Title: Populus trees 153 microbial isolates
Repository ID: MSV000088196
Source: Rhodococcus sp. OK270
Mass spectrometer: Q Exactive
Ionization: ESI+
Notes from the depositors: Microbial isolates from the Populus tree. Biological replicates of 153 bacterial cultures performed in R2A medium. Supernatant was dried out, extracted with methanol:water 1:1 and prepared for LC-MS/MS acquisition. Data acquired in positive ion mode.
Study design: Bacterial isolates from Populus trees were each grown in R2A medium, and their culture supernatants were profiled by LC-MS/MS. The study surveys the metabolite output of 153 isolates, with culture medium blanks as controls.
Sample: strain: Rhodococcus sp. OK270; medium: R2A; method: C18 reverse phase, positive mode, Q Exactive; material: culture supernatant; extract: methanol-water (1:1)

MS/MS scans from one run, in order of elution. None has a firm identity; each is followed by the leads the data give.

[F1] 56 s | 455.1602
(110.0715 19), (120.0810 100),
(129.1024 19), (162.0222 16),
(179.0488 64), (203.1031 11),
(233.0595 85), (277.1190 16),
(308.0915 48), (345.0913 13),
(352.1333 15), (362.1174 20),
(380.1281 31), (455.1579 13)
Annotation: Tentative composition C19H27N4O7S+.
Annotated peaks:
  110.0715 C5H8N3+
  162.0222 C5H8NO3S+
  203.1031 C8H15N2O4+
  277.1190 C14H17N2O4+
  345.0913 C17H17N2O4S+
  352.1333 C16H22N3O4S+
  362.1174 C17H20N3O4S+
  380.1281 C17H22N3O5S+
  455.1579 precursor

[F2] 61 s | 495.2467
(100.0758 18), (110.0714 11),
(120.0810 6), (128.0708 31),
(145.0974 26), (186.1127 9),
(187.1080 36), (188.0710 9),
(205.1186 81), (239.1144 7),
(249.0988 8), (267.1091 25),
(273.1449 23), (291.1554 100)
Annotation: Small ions: 145.0974 C6H13N2O2+, 128.0708 C6H10NO2+, 110.0714 C5H8N3+, 100.0758 C5H10NO+.

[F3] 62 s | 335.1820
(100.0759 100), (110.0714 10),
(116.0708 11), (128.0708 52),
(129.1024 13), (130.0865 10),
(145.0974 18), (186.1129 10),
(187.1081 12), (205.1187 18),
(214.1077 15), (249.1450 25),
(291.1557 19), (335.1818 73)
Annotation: Tentative composition C14H27N2O7+. This scan alone may not settle the call.
Annotated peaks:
  100.0759 C5H10NO+
  116.0708 C5H10NO2+
  128.0708 C6H10NO2+
  130.0865 C6H12NO2+
  145.0974 C6H13N2O2+
  186.1129 C9H16NO3+
  187.1081 C8H15N2O3+
  205.1187 C8H17N2O4+
  214.1077 C10H16NO4+
  249.1450 C10H21N2O5+
  291.1557 C12H23N2O6+
  335.1818 precursor

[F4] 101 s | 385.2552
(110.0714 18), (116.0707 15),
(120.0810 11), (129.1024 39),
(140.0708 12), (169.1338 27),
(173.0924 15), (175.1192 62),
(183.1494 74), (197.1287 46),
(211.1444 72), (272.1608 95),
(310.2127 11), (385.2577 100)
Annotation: Ion C17H33N6O4+, likely [M+H]+ of C17H32N6O4; structure open.
Annotated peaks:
  110.0714 C5H8N3+
  116.0707 C5H10NO2+
  140.0708 C7H10NO2+
  169.1338 C9H17N2O+
  173.0924 C7H13N2O3+
  175.1192 C6H15N4O2+
  183.1494 C10H19N2O+
  197.1287 C10H17N2O2+
  211.1444 C11H19N2O2+
  272.1608 C12H22N3O4+
  310.2127 C16H28N3O3+
  385.2577 precursor

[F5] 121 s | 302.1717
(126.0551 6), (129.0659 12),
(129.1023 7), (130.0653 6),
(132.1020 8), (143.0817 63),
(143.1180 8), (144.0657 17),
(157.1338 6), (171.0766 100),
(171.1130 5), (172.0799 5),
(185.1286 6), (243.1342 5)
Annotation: Ion C13H24N3O5+, likely [M+H]+ of C13H23N3O5; structure open. Class: Carboxylic acids and derivatives.
Annotated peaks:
  126.0551 C6H8NO2+
  129.0659 C5H9N2O2+
  130.0653 C9H8N+
  132.1020 C6H14NO2+
  143.0817 C6H11N2O2+
  143.1180 C7H15N2O+
  144.0657 C6H10NO3+
  157.1338 C8H17N2O+
  171.0766 C7H11N2O3+
  171.1130 C8H15N2O2+
  185.1286 C9H17N2O2+
  243.1342 C11H19N2O4+

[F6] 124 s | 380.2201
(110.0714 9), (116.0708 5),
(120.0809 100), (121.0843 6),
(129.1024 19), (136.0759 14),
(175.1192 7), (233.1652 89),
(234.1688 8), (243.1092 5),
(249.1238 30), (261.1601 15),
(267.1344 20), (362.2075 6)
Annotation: Tentative composition C19H30N3O5+. This scan alone may not settle the call.
Annotated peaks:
  110.0714 C5H8N3+
  116.0708 C5H10NO2+
  233.1652 C14H21N2O+
  249.1238 C13H17N2O3+
  261.1601 C15H21N2O2+
  267.1344 C13H19N2O4+
  362.2075 C19H28N3O4+

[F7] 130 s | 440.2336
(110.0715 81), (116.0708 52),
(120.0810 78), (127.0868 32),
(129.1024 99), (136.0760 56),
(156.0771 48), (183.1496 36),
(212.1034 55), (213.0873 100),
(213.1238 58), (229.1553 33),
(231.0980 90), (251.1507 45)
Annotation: Small ions: 156.0771 C6H10N3O2+, 127.0868 C6H11N2O+, 116.0708 C5H10NO2+, 110.0715 C5H8N3+. Possible markers: 110.0715 (histidine immonium).

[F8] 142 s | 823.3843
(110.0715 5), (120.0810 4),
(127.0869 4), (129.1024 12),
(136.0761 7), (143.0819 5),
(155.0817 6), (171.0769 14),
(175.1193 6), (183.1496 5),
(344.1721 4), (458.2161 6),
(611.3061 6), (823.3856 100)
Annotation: Small ions: 171.0769 C7H11N2O3+, 155.0817 C7H11N2O2+, 143.0819 C6H11N2O2+, 127.0869 C6H11N2O+, 110.0715 C5H8N3+. Possible markers: 110.0715 (histidine immonium).
